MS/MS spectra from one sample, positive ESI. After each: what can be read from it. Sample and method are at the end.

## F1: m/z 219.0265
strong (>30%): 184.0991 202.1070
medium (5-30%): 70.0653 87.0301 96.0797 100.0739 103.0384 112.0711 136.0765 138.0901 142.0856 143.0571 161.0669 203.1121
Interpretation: Low-mass fragments fit 70.0653 C4H8N+. No formula scored well. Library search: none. Retention time: 15 s.

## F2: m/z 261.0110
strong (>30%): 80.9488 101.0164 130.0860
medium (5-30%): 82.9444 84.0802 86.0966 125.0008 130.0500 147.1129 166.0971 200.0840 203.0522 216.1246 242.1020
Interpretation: Mass differences fit C6H12O6 to 80.9488. No formula scored well. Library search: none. Retention time: 17 s.

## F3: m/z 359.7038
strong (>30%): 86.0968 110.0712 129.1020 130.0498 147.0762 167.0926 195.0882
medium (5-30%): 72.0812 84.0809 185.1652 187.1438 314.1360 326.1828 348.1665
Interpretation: Low-mass fragments fit 86.0968 C5H12N+, 84.0809 C5H10N+, 72.0812 C4H10N+. No formula scored well. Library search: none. Retention time: 26 s.

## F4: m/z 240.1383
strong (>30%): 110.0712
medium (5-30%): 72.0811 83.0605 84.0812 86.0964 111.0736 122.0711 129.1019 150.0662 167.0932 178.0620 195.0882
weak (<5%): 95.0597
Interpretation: Low-mass fragments fit 86.0964 C5H12N+, 84.0812 C5H10N+, 72.0811 C4H10N+. No formula scored well. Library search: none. Retention time: 27 s.

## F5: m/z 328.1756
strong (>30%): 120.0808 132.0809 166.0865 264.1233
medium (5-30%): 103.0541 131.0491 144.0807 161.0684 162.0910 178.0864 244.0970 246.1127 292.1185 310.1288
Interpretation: Candidate ion formulas, none certain: C16H26NO6+ (84% of fragment height). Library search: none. Retention time: 28 s.

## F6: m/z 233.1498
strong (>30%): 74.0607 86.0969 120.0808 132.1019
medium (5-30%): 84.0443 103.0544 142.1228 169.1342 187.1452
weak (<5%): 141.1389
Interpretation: Tentatively Threonylleucine, CC(C)CC(NC(=O)C(N)C(C)O)C(=O)O or a related isomer (C10H20N2O4, [M+H]+). Likely class: Carboxylic acids and derivatives. Retention time: 31 s.
Fragment ions: 187.1452: C9H19N2O2+ | 169.1342: C9H17N2O+ | 142.1228: C8H16NO+ | 141.1389: C8H17N2+ | 132.1019: C6H14NO2+ | 120.0808: C8H10N+ | 103.0544: C8H7+ | 86.0969: C5H12N+ | 84.0443: C4H6NO+ | 74.0607: C3H8NO+
Structure candidates for C10H20N2O4 [M+H]+, most likely first: Threonylleucine, CC(C)CC(NC(=O)C(N)C(C)O)C(=O)O 0.49 | Thr-Ile, CCC(C)C(NC(=O)C(N)C(C)O)C(=O)O 0.07 | none of these 0.44

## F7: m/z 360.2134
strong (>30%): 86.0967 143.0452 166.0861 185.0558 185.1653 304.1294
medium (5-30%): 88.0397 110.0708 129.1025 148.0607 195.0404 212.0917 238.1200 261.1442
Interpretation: Tentatively Ile-Val-Glu, CCC(C)C(N)C(=O)NC(C(=O)NC(CCC(=O)O)C(=O)O)C(C)C or a related isomer (C16H29N3O6, [M+H]+). A better scan would help confirm this. Retention time: 36 s.
Fragment ions: 261.1442: C11H21N2O5+ | 212.0917: C10H14NO4+ | 195.0404: C8H7N2O4+ | 185.1653: C10H21N2O+ | 185.0558: C7H9N2O4+ | 166.0861: C9H12NO2+ | 148.0607: C5H10NO4+ | 143.0452: C5H7N2O3+ | 129.1025: C6H13N2O+ | 110.0708: C5H8N3+ | 88.0397: C3H6NO2+ | 86.0967: C5H12N+
Structure candidates for C16H29N3O6 [M+H]+, most likely first: Leu-Val-Glu, CC(C)CC(N)C(=O)NC(C(=O)NC(CCC(=O)O)C(=O)O)C(C)C 0.16 | Ile-Val-Glu, CCC(C)C(N)C(=O)NC(C(=O)NC(CCC(=O)O)C(=O)O)C(C)C 0.08 | Val-Leu-Glu, CC(C)CC(NC(=O)C(N)C(C)C)C(=O)NC(CCC(=O)O)C(=O)O 0.03 | none of these 0.73

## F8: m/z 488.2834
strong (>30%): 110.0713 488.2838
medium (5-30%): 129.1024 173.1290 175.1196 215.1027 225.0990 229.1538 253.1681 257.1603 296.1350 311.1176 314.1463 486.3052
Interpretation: No formula scored well. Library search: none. Retention time: 36 s.

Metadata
Source given for the study: food metagenome
Acquired on: maXis
Preparation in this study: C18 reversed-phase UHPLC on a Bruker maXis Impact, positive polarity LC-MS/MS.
Study design: A test dataset of diverse food samples (plant, meat, dairy, fish, processed foods) analysed by untargeted LC-MS/MS for a food ontology and metabolomics workshop. Each run is a different food item; no experimental intervention is designed.
Run details: material: dijon mustard; method: maXis Impact C18 RP-UHPLC positive mode; setting: food
Data set: GFOP CMI workshop test data
Accession: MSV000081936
